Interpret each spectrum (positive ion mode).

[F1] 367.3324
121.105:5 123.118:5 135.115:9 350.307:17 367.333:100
Ion formula C22H43N2O2+; adduct and structure open. RT 348 s.

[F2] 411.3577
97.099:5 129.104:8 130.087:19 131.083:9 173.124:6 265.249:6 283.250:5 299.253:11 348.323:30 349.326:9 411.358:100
Ion formula probably C24H47N2O3+. RT 419 s.

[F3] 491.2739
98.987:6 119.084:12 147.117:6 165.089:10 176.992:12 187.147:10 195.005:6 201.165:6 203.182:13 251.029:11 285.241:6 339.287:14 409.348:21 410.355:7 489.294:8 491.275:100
Ion formula C22H45NaO8P+; adduct and structure open. This ion alone may not settle the call. RT 441 s.

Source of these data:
Source: Homo sapiens
Acquired on: maXis
Study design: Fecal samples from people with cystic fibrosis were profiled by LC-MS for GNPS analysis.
Sample metadata: material: feces; clinical group: cystic fibrosis
Study: CF Fecal study
Keywords: cystic fibrosis, fecal
